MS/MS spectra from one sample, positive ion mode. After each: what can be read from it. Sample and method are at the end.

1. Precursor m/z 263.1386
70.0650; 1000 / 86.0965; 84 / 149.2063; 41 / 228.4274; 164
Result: Fragments: 86.0965 C5H12N+, 70.0650 C4H8N+. C14H19N2O3+; most likely C14H18N2O3 as [M+H]+. No structure assigned. Confidence 0.87. Elutes at 19.3 min. CE 50.

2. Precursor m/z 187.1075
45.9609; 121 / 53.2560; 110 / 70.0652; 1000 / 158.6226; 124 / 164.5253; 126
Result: C8H15N2O3+; most likely C8H14N2O3 as [M+H]+. No structure assigned. This scan alone may not settle the call. Confidence 0.72. Elutes at 19.3 min. CE 50.
Chance of each structure for C8H14N2O3 [M+H]+: Alanyl-proline, CC(N)C(=O)N1CCCC1C(=O)O (0.10) | Methyl prolylglycinate, COC(=O)CNC(=O)C1CCCN1 (0.05) | something else (0.85)

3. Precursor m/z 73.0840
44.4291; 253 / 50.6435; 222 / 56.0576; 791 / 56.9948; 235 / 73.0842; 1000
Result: Mass differences fit NH3 to 56.0576. The ion is C4H10N+. What was isolated is the M+1 isotope of that ion. Elutes at 19.3 min. CE 50.

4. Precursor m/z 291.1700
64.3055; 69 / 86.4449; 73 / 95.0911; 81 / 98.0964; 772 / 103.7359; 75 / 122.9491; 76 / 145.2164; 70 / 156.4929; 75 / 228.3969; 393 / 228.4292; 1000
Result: C16H23N2O3+; most likely C16H22N2O3 as [M+H]+. No structure assigned. Much of the strong signal is not assigned to this ion. Elutes at 19.3 min. CE 50.

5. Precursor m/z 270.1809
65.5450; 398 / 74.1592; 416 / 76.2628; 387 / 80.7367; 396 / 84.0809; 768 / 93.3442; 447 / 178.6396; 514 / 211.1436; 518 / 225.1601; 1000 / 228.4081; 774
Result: Mass differences fit CH3NO to 225.1601. The ion is C13H24N3O3+. This scan alone may not settle the call. Much of the strong signal is not assigned to this ion. Elutes at 19.3 min. CE 50.

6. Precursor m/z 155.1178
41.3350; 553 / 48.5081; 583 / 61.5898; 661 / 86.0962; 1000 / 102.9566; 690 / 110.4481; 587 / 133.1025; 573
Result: C8H15N2O+; most likely C8H14N2O as [M+H]+. No structure assigned. Much of the strong signal is not assigned to this ion. Elutes at 19.3 min. CE 50.

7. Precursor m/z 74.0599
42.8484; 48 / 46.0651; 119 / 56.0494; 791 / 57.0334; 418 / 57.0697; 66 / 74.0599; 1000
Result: Mass differences fit NH3 to 57.0334, H2O to 56.0494, CO to 46.0651. Fragments: 57.0334 C3H5O+, 56.0494 C3H6N+, 46.0651 C2H8N+. C3H8NO+; most likely C3H7NO as [M+H]+. No structure assigned. Confidence 0.89. Elutes at 19.3 min. CE 50.
Chance of each structure for C3H7NO [M+H]+: Aminoacetone, CC(=O)CN (0.39) | Propanamide, CCC(N)=O (0.09) | 2-aminoprop-2-en-1-ol, C=C(N)CO (0.03) | something else (0.49)

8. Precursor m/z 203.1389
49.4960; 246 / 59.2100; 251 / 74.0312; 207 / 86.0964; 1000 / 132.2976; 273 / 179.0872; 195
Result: The ion is C9H19N2O3+. Much of the strong signal is not assigned to this ion. Elutes at 19.3 min. CE 50.

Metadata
Organism or sample type: Escherichia coli
Mass spectrometer: Thermo Orbitrap Exploris 240
Dose: 4x MIC
Strain: clinical isolate
Time: 2 h
Material: culture supernatant
Dataset: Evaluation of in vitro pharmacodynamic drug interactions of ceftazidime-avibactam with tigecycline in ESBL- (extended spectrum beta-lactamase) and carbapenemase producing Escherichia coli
